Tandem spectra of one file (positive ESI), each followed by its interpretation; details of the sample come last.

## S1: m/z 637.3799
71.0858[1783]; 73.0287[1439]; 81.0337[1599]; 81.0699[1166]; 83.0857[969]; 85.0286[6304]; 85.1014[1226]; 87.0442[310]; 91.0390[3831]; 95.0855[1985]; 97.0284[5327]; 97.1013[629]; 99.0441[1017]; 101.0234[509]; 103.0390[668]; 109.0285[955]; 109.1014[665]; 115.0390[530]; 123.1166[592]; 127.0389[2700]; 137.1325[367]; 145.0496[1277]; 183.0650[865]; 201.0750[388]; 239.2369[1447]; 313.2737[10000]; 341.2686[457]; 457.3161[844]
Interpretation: Tentative composition C31H57O13+. It comes off at 379 s.
Peaks:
- 71.0858 = C5H11+
- 73.0287 = C3H5O2+
- 81.0337 = C5H5O+
- 81.0699 = C6H9+
- 83.0857 = C6H11+
- 85.0286 = C4H5O2+
- 85.1014 = C6H13+
- 91.0390 = C3H7O3+
- 95.0855 = C7H11+
- 97.0284 = C5H5O2+
- 97.1013 = C7H13+
- 99.0441 = C5H7O2+
- 101.0234 = C4H5O3+
- 103.0390 = C4H7O3+
- 109.0285 = C6H5O2+
- 109.1014 = C8H13+
- 115.0390 = C5H7O3+
- 123.1166 = C9H15+
- 127.0389 = C6H7O3+
- 145.0496 = C6H9O4+
- 183.0650 = C9H11O4+
- 239.2369 = C16H31O+
- 313.2737 = C19H37O3+
- 341.2686 = C20H37O4+
- 457.3161 = C25H45O7+

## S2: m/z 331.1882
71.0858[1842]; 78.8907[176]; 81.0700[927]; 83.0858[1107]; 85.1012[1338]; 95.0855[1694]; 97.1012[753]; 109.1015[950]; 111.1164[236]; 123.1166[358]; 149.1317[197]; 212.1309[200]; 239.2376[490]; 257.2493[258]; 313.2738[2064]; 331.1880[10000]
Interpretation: Tentative composition C18H28NaO4+. A better scan would help confirm this. It comes off at 381 s.
Ranked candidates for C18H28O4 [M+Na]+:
- 0.09 5-O-Methylembelin, CCCCCCCCCCCC1=C(O)C(=O)C=C(OC)C1=O
- 0.03 4-hydroxy-6-(4-methyl-2-oxododecyl)pyran-2-one, CCCCCCCCC(C)CC(=O)Cc1cc(O)cc(=O)o1
- 0.88 not listed
Peaks:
- 71.0858 = C5H11+
- 81.0700 = C6H9+
- 83.0858 = C6H11+
- 85.1012 = C6H13+
- 95.0855 = C7H11+
- 97.1012 = C7H13+
- 109.1015 = C8H13+
- 111.1164 = C8H15+
- 123.1166 = C9H15+
- 149.1317 = C11H17+
- 331.1880 = C18H28NaO4+ precursor

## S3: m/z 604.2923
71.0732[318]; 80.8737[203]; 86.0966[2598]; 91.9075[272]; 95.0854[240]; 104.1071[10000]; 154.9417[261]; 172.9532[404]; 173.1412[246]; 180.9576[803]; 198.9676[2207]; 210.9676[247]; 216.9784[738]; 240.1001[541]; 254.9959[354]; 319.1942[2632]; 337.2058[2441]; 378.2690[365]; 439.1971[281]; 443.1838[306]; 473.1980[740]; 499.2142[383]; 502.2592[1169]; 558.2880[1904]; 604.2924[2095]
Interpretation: Fragments with one fitting formula: 104.1071 C5H14NO+, 86.0966 C5H12N+. Formula: undetermined. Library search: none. It comes off at 383 s.

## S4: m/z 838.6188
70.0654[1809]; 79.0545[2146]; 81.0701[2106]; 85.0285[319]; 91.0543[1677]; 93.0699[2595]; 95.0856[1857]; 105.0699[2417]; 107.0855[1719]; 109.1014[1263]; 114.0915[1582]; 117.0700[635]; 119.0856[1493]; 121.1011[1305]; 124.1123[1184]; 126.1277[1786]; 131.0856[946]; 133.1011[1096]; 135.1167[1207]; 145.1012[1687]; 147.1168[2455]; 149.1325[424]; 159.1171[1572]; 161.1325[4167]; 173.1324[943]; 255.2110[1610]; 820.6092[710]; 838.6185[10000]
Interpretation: Mass differences fit H2O to 820.6092. Fragments with one fitting formula: 173.1324 C13H17+, 161.1325 C12H17+, 159.1171 C12H15+, 149.1325 C11H17+, 147.1168 C11H15+, 145.1012 C11H13+, 135.1167 C10H15+, 133.1011 C10H13+, 131.0856 C10H11+, 126.1277 C8H16N+, 124.1123 C8H14N+, 119.0856 C9H11+, 117.0700 C9H9+, 114.0915 C6H12NO+, 109.1014 C8H13+, 107.0855 C8H11+, 105.0699 C8H9+, 95.0856 C7H11+, 93.0699 C7H9+, 91.0543 C7H7+, 85.0285 C4H5O2+, 81.0701 C6H9+, 79.0545 C6H7+, 70.0654 C4H8N+. Formula: undetermined. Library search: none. It comes off at 386 s.

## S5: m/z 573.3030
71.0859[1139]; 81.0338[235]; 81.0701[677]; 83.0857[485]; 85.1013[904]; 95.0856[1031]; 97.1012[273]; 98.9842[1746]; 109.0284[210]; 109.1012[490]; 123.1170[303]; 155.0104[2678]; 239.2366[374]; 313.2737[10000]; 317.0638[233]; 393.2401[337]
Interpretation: Tentative composition C25H50O12P+. This ion alone may not settle the call. It comes off at 387 s.
Peaks:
- 71.0859 = C5H11+
- 81.0701 = C6H9+
- 83.0857 = C6H11+
- 85.1013 = C6H13+
- 95.0856 = C7H11+
- 98.9842 = H4O4P+
- 109.1012 = C8H13+
- 155.0104 = C3H8O5P+
- 313.2737 = C19H37O3+

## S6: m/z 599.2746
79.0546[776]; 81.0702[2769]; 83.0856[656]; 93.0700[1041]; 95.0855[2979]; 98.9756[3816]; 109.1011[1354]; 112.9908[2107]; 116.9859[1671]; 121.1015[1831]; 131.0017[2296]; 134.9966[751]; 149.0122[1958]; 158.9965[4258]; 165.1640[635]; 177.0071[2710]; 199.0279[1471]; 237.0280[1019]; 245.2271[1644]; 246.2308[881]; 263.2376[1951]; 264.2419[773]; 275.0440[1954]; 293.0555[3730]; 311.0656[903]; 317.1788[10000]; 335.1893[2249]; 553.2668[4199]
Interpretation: Fragments with one fitting formula: 165.1640 C12H21+, 109.1011 C8H13+, 95.0855 C7H11+, 93.0700 C7H9+, 83.0856 C6H11+, 81.0702 C6H9+, 79.0546 C6H7+. Formula: undetermined. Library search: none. It comes off at 390 s.

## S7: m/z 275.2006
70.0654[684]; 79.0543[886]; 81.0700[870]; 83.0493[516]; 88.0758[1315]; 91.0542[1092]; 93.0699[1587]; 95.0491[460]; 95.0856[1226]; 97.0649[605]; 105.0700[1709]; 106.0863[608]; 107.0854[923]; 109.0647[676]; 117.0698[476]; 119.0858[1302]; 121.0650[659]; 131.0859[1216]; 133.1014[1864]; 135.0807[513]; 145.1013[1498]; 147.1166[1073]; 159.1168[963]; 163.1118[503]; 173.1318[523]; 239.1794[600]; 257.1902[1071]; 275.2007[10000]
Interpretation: Mass differences fit H2O to 257.1902, 2 H2O to 239.1794. Fragments with one fitting formula: 163.1118 C11H15O+, 159.1168 C12H15+, 147.1166 C11H15+, 145.1013 C11H13+, 135.0807 C9H11O+, 133.1014 C10H13+, 131.0859 C10H11+, 121.0650 C8H9O+, 119.0858 C9H11+, 117.0698 C9H9+, 109.0647 C7H9O+, 107.0854 C8H11+, 105.0700 C8H9+, 97.0649 C6H9O+, 95.0856 C7H11+, 95.0491 C6H7O+, 93.0699 C7H9+, 91.0542 C7H7+, 83.0493 C5H7O+, 81.0700 C6H9+, 79.0543 C6H7+, 70.0654 C4H8N+. Formula: undetermined. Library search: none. It comes off at 390 s.

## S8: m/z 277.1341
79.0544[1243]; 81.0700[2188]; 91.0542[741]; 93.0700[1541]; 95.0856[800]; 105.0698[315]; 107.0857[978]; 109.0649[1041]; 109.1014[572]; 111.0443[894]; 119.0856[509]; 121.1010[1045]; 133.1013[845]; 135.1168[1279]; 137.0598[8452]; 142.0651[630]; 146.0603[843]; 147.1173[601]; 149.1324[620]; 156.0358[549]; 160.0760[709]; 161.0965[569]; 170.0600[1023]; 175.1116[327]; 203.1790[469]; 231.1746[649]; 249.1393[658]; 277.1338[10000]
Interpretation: Fragments with one fitting formula: 149.1324 C11H17+, 147.1173 C11H15+, 142.0651 C10H8N+, 135.1168 C10H15+, 133.1013 C10H13+, 119.0856 C9H11+, 109.1014 C8H13+, 109.0649 C7H9O+, 107.0857 C8H11+, 95.0856 C7H11+, 93.0700 C7H9+, 91.0542 C7H7+, 81.0700 C6H9+, 79.0544 C6H7+. Formula: undetermined. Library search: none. It comes off at 392 s.

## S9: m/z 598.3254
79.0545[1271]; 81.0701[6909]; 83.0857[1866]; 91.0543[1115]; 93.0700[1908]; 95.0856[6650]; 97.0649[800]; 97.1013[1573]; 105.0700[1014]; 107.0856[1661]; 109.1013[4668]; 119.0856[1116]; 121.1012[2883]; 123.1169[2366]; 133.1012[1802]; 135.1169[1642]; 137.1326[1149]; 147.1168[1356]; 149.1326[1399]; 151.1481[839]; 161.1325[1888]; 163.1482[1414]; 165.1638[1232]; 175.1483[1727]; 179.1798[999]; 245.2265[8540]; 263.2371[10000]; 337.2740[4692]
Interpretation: Tentatively the lipid SQMG 18:2 (C27H48O11S, [M+NH4]+). It comes off at 393 s.
Peaks:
- 79.0545 = C6H7+
- 81.0701 = C6H9+
- 83.0857 = C6H11+
- 91.0543 = C7H7+
- 93.0700 = C7H9+
- 95.0856 = C7H11+
- 97.0649 = C6H9O+
- 97.1013 = C7H13+
- 105.0700 = C8H9+
- 107.0856 = C8H11+
- 109.1013 = C8H13+
- 119.0856 = C9H11+
- 123.1169 = C9H15+
- 133.1012 = C10H13+
- 135.1169 = C10H15+
- 137.1326 = C10H17+
- 147.1168 = C11H15+
- 149.1326 = C11H17+
- 151.1481 = C11H19+
- 161.1325 = C12H17+
- 163.1482 = C12H19+
- 165.1638 = C12H21+
- 175.1483 = C13H19+
- 179.1798 = C13H23+
- 245.2265 = C18H29+
- 263.2371 = C18H31O+
- 337.2740 = C21H37O3+

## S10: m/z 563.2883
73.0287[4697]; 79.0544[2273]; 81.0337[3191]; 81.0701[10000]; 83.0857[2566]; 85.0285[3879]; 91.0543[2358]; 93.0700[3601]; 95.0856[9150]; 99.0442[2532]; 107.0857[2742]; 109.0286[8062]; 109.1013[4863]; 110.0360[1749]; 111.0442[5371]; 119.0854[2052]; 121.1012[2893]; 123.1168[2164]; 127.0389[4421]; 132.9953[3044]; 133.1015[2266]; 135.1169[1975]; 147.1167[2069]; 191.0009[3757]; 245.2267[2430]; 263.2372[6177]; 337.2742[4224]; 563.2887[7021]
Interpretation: Tentative formulas, best first: C27H47O10S+ (100% of fragment height). If C27H47O10S+: assigned ions: 337.2742 C21H37O3+, 263.2372 C18H31O+, 245.2267 C18H29+, 191.0009 C6H7O5S+, 147.1167 C11H15+, 135.1169 C10H15+, 133.1015 C10H13+, 132.9953 C4H5O3S+, 127.0389 C6H7O3+, 123.1168 C9H15+, 119.0854 C9H11+, 111.0442 C6H7O2+, 109.1013 C8H13+, 109.0286 C6H5O2+, 107.0857 C8H11+, 99.0442 C5H7O2+, 95.0856 C7H11+, 93.0700 C7H9+, 91.0543 C7H7+, 85.0285 C4H5O2+, 83.0857 C6H11+, 81.0701 C6H9+, 81.0337 C5H5O+, 79.0544 C6H7+, 73.0287 C3H5O2+. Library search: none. It comes off at 393 s.

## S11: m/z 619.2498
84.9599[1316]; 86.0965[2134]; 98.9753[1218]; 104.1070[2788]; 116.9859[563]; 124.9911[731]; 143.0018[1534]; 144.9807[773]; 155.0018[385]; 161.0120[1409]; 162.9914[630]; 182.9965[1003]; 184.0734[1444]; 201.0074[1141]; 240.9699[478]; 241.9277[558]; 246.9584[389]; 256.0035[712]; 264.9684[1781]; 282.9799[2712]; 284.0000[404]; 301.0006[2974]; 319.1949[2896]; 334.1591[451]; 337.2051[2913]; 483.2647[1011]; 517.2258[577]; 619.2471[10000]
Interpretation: Fragments with one fitting formula: 104.1070 C5H14NO+, 86.0965 C5H12N+. Formula: undetermined. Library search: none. It comes off at 393 s.

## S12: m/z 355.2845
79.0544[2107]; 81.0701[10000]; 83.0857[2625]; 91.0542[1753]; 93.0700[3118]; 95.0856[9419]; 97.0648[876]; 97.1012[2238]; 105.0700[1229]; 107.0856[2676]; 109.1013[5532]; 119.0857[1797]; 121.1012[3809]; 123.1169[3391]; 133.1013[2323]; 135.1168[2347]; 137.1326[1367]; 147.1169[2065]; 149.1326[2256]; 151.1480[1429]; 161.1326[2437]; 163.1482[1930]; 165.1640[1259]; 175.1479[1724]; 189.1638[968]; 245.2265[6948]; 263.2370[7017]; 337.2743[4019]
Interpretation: Likely formula C21H38O4 ([M+H]+, ion C21H39O4+). It comes off at 394 s.
Peaks:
- 79.0544 = C6H7+
- 81.0701 = C6H9+
- 83.0857 = C6H11+
- 91.0542 = C7H7+
- 93.0700 = C7H9+
- 95.0856 = C7H11+
- 97.0648 = C6H9O+
- 97.1012 = C7H13+
- 105.0700 = C8H9+
- 107.0856 = C8H11+
- 109.1013 = C8H13+
- 119.0857 = C9H11+
- 123.1169 = C9H15+
- 133.1013 = C10H13+
- 135.1168 = C10H15+
- 137.1326 = C10H17+
- 147.1169 = C11H15+
- 149.1326 = C11H17+
- 151.1480 = C11H19+
- 161.1326 = C12H17+
- 163.1482 = C12H19+
- 165.1640 = C12H21+
- 175.1479 = C13H19+
- 189.1638 = C14H21+
- 245.2265 = C18H29+
- 263.2370 = C18H31O+ loss of C3H8O3
- 337.2743 = C21H37O3+ loss of H2O

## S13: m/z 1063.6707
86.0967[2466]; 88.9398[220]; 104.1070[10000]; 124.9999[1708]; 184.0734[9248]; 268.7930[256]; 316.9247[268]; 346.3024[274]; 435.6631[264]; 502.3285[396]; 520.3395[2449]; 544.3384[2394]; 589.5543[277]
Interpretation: Fragments with one fitting formula: 104.1070 C5H14NO+, 86.0967 C5H12N+. Formula: undetermined. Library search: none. It comes off at 396 s.

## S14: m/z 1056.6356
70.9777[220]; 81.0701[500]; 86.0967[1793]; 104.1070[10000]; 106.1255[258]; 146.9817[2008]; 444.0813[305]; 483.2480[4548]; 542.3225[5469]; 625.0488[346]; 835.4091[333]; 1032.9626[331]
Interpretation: Fragments with one fitting formula: 104.1070 C5H14NO+, 86.0967 C5H12N+, 81.0701 C6H9+. Formula: undetermined. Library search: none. It comes off at 397 s.

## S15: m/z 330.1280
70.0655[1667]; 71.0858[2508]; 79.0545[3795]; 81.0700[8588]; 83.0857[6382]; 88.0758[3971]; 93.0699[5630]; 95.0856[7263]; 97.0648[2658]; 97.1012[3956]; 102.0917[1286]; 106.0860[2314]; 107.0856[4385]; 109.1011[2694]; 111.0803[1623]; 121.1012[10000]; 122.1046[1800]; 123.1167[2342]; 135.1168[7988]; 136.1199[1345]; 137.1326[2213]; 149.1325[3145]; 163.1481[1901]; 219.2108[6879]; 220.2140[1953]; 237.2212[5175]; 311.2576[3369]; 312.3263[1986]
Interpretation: Fragments with one fitting formula: 149.1325 C11H17+, 137.1326 C10H17+, 135.1168 C10H15+, 123.1167 C9H15+, 111.0803 C7H11O+, 109.1011 C8H13+, 107.0856 C8H11+, 106.0860 C4H12NO2+, 102.0917 C5H12NO+, 97.1012 C7H13+, 97.0648 C6H9O+, 95.0856 C7H11+, 93.0699 C7H9+, 88.0758 C4H10NO+, 83.0857 C6H11+, 81.0700 C6H9+, 79.0545 C6H7+, 71.0858 C5H11+, 70.0655 C4H8N+. Formula: undetermined. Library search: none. It comes off at 401 s.

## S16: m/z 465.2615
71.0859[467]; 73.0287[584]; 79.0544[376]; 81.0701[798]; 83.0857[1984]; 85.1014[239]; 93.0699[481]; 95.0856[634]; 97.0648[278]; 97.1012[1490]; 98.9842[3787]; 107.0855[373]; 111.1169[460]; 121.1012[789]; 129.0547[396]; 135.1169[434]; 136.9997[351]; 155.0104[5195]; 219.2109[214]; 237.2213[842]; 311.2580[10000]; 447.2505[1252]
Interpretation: Tentative composition C22H42O8P+. Likely class: Glycerophospholipids. It comes off at 404 s.
Peaks:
- 71.0859 = C5H11+
- 73.0287 = C3H5O2+
- 81.0701 = C6H9+
- 83.0857 = C6H11+
- 93.0699 = C7H9+
- 95.0856 = C7H11+
- 97.1012 = C7H13+
- 98.9842 = H4O4P+
- 111.1169 = C8H15+
- 135.1169 = C10H15+
- 155.0104 = C3H8O5P+
- 237.2213 = C16H29O+
- 311.2580 = C19H35O3+
- 447.2505 = C22H40O7P+ loss of H2O

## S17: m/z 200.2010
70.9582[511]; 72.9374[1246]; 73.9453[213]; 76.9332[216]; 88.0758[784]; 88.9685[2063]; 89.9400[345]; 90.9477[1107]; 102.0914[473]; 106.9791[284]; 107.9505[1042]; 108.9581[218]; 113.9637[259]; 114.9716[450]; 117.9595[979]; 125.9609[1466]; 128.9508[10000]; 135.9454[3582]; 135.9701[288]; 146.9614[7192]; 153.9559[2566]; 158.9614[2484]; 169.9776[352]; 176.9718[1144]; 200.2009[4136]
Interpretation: Tentative composition C12H26NO+. Much of the strong signal is not assigned to this ion. It comes off at 407 s.

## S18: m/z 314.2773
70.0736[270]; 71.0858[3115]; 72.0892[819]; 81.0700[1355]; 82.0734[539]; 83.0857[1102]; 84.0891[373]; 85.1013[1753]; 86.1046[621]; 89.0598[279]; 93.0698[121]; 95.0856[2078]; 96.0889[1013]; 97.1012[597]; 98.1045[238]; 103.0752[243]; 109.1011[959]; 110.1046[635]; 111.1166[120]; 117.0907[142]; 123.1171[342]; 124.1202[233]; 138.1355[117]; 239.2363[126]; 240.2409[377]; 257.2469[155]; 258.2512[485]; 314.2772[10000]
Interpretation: Fragments with one fitting formula: 109.1011 C8H13+, 103.0752 C5H11O2+, 97.1012 C7H13+, 95.0856 C7H11+, 89.0598 C4H9O2+, 85.1013 C6H13+, 83.0857 C6H11+, 81.0700 C6H9+, 71.0858 C5H11+. Formula: undetermined. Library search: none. It comes off at 407 s.

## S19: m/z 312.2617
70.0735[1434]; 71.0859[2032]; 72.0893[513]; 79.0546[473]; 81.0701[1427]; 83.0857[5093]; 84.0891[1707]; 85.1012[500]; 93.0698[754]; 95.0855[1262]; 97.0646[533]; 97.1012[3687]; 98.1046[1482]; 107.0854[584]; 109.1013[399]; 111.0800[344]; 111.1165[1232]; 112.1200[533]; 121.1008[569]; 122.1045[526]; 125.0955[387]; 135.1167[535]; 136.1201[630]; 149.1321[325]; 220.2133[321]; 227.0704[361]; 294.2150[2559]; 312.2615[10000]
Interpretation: Tentative composition C19H35O3+. What was isolated is the M+1 isotope of that ion. It comes off at 408 s.

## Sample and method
Listed for the study as a whole: Homo sapiens, Solanum lycopersicum
Instrument: Q Exactive
Extract: 70/30 methanol/water, SPE
Material: mixture of extracts
Group: mixture percent fecal 1_fecal 2_tomato_serum: 0_0_75_25
Method: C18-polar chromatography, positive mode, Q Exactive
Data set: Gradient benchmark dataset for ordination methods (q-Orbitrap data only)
